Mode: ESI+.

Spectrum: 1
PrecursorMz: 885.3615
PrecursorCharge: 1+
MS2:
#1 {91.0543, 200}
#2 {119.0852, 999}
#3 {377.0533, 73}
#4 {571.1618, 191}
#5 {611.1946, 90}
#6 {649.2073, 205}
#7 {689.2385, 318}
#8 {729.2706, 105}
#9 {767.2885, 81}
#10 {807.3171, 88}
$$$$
Tentatively CC(C)(c1ccccc1)c1ccc(OP2(=O)OCC3(CO2)COP(=O)(Oc2ccc(C(C)(C)c4ccccc4)cc2C(C)(C)c2ccccc2)OC3)c(C(C)(C)c2ccccc2)c1 (C53H58O8P2, [M+H]+). Estimated probability 0.57. Elutes at 1485 s.
Chance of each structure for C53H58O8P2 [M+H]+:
- CC(C)(c1ccccc1)c1ccc(OP2(=O)OCC3(CO2)COP(=O)(Oc2ccc(C(C)(C)c4ccccc4)cc2C(C)(C)c2ccccc2)OC3)c(C(C)(C)c2ccccc2)c1 (0.57)
- something else (0.43)
Annotated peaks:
- 807.3171 C47H53O8P2+ loss of C6H6
- 729.2706 C41H47O8P2+
- 571.1618 C29H33O8P2+
- 377.0533 C14H19O8P2+
- 119.0852 C9H11+
- 91.0543 C7H7+

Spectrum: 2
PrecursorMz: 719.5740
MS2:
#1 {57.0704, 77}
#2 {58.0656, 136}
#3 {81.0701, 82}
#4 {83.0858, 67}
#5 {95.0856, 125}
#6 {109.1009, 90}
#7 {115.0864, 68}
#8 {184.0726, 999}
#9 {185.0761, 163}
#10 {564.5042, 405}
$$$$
Likely the lipid PC O-32:1 (C40H80NO7P, [M+H]+). What was isolated is the M+1 isotope of that ion. Estimated probability 0.83. Elutes at 1480 s.

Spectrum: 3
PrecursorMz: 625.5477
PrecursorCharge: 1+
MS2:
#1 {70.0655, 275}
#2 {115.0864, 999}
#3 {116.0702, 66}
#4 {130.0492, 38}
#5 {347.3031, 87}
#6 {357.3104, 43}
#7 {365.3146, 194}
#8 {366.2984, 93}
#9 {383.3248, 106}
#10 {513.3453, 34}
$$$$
Ion C37H73N2O5+, likely [M+H]+ of C37H72N2O5; structure open. Estimated probability 1.00. Elutes at 1485 s.
Chance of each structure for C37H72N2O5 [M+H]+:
- Ornithine-containing lipid, CC(C)CCCCCCCCCCCC(=O)OC(CCCCCCCCCCCC(C)C)CC(=O)NC(CCCN)C(=O)O (0.15)
- CCCCCCCCCCCCCCC(CC(=O)NC(CCCN)C(=O)O)OC(=O)CCCCCCCCCCCC(C)C (in silico) (0.06)
- CCCCCCCCCCCCCCC(=O)OC(CCCCCCCCCCCCCC)CC(=O)NC(CCCN)C(=O)O (in silico) (0.03)
- something else (0.76)
Annotated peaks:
- 383.3248 C22H43N2O3+
- 366.2984 C22H40NO3+
- 365.3146 C22H41N2O2+
- 357.3104 C20H41N2O3+
- 116.0702 C5H10NO2+
- 115.0864 C5H11N2O+
- 70.0655 C4H8N+

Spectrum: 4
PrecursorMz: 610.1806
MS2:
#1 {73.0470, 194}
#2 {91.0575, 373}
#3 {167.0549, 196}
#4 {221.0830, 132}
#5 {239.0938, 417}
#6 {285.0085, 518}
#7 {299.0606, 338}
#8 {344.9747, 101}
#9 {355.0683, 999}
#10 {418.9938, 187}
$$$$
Likely siloxane background ion. Estimated probability 0.95. Elutes at 1487 s.

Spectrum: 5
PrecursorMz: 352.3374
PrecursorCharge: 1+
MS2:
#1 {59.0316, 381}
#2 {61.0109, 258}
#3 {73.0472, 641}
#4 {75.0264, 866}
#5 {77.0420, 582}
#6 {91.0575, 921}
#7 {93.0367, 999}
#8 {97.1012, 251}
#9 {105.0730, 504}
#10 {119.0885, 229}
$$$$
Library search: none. No formula scored well. Small ions: 97.1012 C7H13+. Elutes at 1480 s.

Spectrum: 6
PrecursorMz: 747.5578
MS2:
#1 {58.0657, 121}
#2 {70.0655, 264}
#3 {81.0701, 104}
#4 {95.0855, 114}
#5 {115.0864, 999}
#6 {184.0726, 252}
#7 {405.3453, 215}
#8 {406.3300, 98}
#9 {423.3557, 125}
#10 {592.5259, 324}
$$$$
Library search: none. No formula scored well. Small ions: 115.0864 C5H11N2O+, 95.0855 C7H11+, 81.0701 C6H9+, 70.0655 C4H8N+, 58.0657 C3H8N+. Elutes at 1480 s.

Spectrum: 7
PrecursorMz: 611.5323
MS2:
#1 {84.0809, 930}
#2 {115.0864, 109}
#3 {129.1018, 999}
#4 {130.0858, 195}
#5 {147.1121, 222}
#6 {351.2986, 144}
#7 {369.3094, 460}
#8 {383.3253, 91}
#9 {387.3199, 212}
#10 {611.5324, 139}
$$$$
[M+H]+ of C36H70N2O5; a weak lead is 5-amino-2-(9-undecanoyloxyicosanoylamino)pentanoic acid, CCCCCCCCCCCC(CCCCCCCC(=O)NC(CCCN)C(=O)O)OC(=O)CCCCCCCCCC or something close to it. Likely class: Carboxylic acids and derivatives. Estimated probability 0.53. Elutes at 1485 s.
Annotated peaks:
- 611.5324 C36H71N2O5+ precursor
- 387.3199 C21H43N2O4+
- 383.3253 C22H43N2O3+
- 369.3094 C21H41N2O3+
- 351.2986 C21H39N2O2+
- 147.1121 C6H15N2O2+
- 130.0858 C6H12NO2+
- 129.1018 C6H13N2O+
- 115.0864 C5H11N2O+
- 84.0809 C5H10N+

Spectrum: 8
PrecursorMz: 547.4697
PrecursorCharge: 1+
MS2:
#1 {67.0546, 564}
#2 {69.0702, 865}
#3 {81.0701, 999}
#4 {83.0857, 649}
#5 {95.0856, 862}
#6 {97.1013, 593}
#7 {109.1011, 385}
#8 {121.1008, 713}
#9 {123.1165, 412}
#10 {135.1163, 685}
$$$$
Tentative composition C35H63O4+. Elutes at 1491 s.
Annotated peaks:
- 135.1163 C10H15+
- 123.1165 C9H15+
- 121.1008 C9H13+
- 109.1011 C8H13+
- 97.1013 C7H13+
- 95.0856 C7H11+
- 83.0857 C6H11+
- 81.0701 C6H9+
- 69.0702 C5H9+
- 67.0546 C5H7+

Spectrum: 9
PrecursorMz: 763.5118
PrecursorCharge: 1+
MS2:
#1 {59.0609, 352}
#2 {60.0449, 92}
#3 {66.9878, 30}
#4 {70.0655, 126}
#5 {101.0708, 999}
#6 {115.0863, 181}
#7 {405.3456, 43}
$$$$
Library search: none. No formula scored well. Small ions: 115.0863 C5H11N2O+, 101.0708 C4H9N2O+, 70.0655 C4H8N+, 60.0449 C2H6NO+, 59.0609 C2H7N2+. Elutes at 1481 s.

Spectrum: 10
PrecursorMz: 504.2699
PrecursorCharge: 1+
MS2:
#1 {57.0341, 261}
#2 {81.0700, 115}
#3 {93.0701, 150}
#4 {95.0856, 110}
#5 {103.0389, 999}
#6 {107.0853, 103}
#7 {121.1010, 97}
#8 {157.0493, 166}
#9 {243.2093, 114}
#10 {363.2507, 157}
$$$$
Tentative composition C24H43NO8P+. Estimated probability 0.81. Elutes at 1484 s.
Annotated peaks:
- 243.2093 C18H27+
- 157.0493 C7H9O4+
- 121.1010 C9H13+
- 107.0853 C8H11+
- 103.0389 C4H7O3+
- 95.0856 C7H11+
- 93.0701 C7H9+
- 81.0700 C6H9+
- 57.0341 C3H5O+

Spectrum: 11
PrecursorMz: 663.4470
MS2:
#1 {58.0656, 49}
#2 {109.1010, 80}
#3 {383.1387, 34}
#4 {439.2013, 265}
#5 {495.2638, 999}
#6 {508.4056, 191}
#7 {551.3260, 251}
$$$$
[M+H]+ of C42H63O4P, probably Tris(2,4-di-tert-butylphenyl)phosphate, CC(C)(C)c1ccc(OP(=O)(Oc2ccc(C(C)(C)C)cc2C(C)(C)C)Oc2ccc(C(C)(C)C)cc2C(C)(C)C)c(C(C)(C)C)c1. Likely class: Organic phosphoric acids and derivatives. Estimated probability 0.76. Elutes at 1479 s.
Chance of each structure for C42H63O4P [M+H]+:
- Tris(2,4-di-tert-butylphenyl)phosphate, CC(C)(C)c1ccc(OP(=O)(Oc2ccc(C(C)(C)C)cc2C(C)(C)C)Oc2ccc(C(C)(C)C)cc2C(C)(C)C)c(C(C)(C)C)c1 (0.76)
- tris(3,5-ditert-butylphenyl) phosphate, CC(C)(C)c1cc(OP(=O)(Oc2cc(C(C)(C)C)cc(C(C)(C)C)c2)Oc2cc(C(C)(C)C)cc(C(C)(C)C)c2)cc(C(C)(C)C)c1 (0.04)
- something else (0.20)
Annotated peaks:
- 551.3260 C34H48O4P+
- 508.4056 C38H52+•
- 495.2638 C30H40O4P+
- 439.2013 C26H32O4P+
- 109.1010 C8H13+

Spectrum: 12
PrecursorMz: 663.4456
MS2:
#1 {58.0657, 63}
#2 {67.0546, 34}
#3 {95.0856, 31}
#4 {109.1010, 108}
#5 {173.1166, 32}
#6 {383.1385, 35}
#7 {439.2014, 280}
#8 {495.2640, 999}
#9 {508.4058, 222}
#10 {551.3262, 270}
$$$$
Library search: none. No formula scored well. Small ions: 109.1010 C8H13+, 58.0657 C3H8N+. Elutes at 1490 s.

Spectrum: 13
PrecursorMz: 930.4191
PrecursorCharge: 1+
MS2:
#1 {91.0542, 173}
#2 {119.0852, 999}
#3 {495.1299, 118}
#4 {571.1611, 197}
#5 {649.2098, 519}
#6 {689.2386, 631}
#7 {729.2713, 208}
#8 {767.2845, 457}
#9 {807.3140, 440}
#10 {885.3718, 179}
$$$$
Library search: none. No formula scored well. Small ions: 119.0852 C9H11+, 91.0542 C7H7+. Elutes at 1488 s.

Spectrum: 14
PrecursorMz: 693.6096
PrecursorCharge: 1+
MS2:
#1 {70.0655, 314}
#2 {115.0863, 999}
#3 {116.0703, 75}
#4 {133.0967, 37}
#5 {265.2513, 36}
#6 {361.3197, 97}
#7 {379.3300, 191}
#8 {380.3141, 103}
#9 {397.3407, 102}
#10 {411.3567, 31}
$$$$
Ion C42H81N2O5+, likely [M+H]+ of C42H80N2O5; structure open. Likely class: Carboxylic acids and derivatives. Estimated probability 0.98. Elutes at 1487 s.
Chance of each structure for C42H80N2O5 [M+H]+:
- CCCCCCCCCCCCCCCC(CC(=O)NC(CCCN)C(=O)O)OC(=O)CCCCCCCCCC1CC1CCCCCC (0.24)
- CCCCCCCCCC=CCCCCCCCC(=O)OC(CCCCCCCCC)CCCCCCCC(=O)NC(CCCN)C(=O)O (0.03)
- CCCCCCCCC=CCCCCCCCCC(=O)OC(CCCCCCCCCCCCCCC)CC(=O)NC(CCCN)C(=O)O (in silico) (0.03)
- something else (0.70)
Annotated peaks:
- 397.3407 C23H45N2O3+
- 380.3141 C23H42NO3+
- 379.3300 C23H43N2O2+
- 361.3197 C23H41N2O+
- 116.0703 C5H10NO2+
- 115.0863 C5H11N2O+
- 70.0655 C4H8N+

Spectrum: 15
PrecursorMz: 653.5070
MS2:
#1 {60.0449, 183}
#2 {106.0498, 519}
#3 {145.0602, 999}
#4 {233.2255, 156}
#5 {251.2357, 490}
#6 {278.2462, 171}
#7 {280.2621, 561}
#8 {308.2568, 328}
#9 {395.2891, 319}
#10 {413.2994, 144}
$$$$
[M+H]+ of C37H68N2O7; a weak lead is CCCCCC=CCCCCCCCC(=O)OC(CCCCCCCC)CCCCCCCC(=O)NCC(=O)NC(CO)C(=O)O or something close to it. Likely class: Carboxylic acids and derivatives. Estimated probability 0.53. Elutes at 1484 s.
Chance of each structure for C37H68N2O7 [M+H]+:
- CC(C)CCCCCCCC=CCCC(=O)OC(CCCCCCCCCCCC(C)C)CC(=O)NCC(=O)NC(CO)C(=O)O (0.30)
- CCCCCC=CCCCCCCCC(=O)OC(CCCCCCCC)CCCCCCCC(=O)NCC(=O)NC(CO)C(=O)O (0.08)
- something else (0.62)
Annotated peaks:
- 413.2994 C22H41N2O5+
- 395.2891 C22H39N2O4+
- 308.2568 C19H34NO2+
- 280.2621 C18H34NO+
- 251.2357 C17H31O+
- 233.2255 C17H29+
- 145.0602 C5H9N2O3+
- 106.0498 C3H8NO3+
- 60.0449 C2H6NO+

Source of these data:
Organism or sample type: Arcticibacterium luteifluviistationis
Acquired on: Q Exactive Plus
Preparation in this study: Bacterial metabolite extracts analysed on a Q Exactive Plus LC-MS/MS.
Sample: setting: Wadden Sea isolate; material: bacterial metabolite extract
Title: microbeMASST submission MPI Bremen
Keywords: Bacteria, Metabolite extract
